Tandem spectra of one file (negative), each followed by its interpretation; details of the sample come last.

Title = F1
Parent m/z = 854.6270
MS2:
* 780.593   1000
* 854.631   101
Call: C48H89NO9P-; most likely C46H86NO7P as [M+CH3COO]-. No structure assigned. Likely class: Glycerophospholipids. Confidence 0.84. Retention time: 2.2 min. Energy setting: 30.
Assigned peaks: 854.631 precursor | 780.593 C45H83NO7P-

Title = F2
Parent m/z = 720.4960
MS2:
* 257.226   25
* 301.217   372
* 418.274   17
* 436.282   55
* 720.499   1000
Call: A weak lead: PE O-36:6, C41H72NO7P, [M-H]-. Confidence 0.51. Retention time: 2.2 min. Energy setting: 30.
Assigned peaks: 720.499 precursor | 436.282 C21H43NO6P- | 418.274 C21H41NO5P- | 301.217 C20H29O2- | 257.226 C19H29-

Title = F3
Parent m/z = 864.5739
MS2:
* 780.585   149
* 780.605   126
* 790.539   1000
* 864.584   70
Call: Probably PC 38:6, C46H80NO8P, as [M+CH3COO]-. A better scan would help confirm this. Confidence 0.78. Retention time: 2.2 min. Energy setting: 30.
Assigned peaks: 864.584 precursor | 790.539 C45H77NO8P-

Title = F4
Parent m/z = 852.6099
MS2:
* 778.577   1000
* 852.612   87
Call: Probably PC O-38:5, C46H84NO7P, as [M+CH3COO]-. Confidence 0.78. Retention time: 2.2 min. Energy setting: 30.
Assigned peaks: 852.612 precursor | 778.577 C45H81NO7P-

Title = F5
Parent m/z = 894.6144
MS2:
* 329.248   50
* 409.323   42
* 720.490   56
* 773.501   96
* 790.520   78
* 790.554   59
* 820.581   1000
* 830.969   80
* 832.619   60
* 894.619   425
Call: Probably PC 40:6, C48H84NO8P, as [M+CH3COO]-. The selected precursor is its M+2 isotope peak. Confidence 0.75. Retention time: 2.2 min. Energy setting: 30.

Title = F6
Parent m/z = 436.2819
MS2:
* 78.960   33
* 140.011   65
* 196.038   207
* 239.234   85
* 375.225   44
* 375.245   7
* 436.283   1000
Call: Tentative composition C21H43NO6P-. A better scan would help confirm this. Confidence 0.72. Retention time: 2.2 min. Energy setting: 30.
Assigned peaks: 436.283 precursor | 196.038 C5H11NO5P- | 140.011 C2H7NO4P-

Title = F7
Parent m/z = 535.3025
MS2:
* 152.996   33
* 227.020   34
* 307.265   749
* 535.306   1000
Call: A weak lead: LPG 20:2, C26H49O9P, [M-H]-. Confidence 0.61. Retention time: 2.2 min. Energy setting: 30.
Assigned peaks: 535.306 precursor | 307.265 C20H35O2- | 152.996 C3H6O5P-

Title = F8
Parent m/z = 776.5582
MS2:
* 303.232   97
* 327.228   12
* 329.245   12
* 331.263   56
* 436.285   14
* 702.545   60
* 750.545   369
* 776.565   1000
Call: Tentative composition C45H79NO7P-. A better scan would help confirm this. Confidence 0.72. Retention time: 2.2 min. Energy setting: 30.
Assigned peaks: 776.565 precursor | 750.545 C43H77NO7P- | 331.263 C22H35O2- | 303.232 C20H31O2-

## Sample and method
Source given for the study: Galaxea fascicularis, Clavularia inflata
Acquired on: ABI Sciex 6600 TripleTOF
Preparation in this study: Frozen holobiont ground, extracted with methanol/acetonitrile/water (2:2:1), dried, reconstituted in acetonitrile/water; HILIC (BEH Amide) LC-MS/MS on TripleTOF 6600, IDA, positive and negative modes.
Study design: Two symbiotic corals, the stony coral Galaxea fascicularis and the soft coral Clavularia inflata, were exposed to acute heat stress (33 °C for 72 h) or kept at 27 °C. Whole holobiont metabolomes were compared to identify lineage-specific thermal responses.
Material: whole coral holobiont
Method: HILIC, negative mode
Treatment: control (27 °C)
Time: 72 h
Data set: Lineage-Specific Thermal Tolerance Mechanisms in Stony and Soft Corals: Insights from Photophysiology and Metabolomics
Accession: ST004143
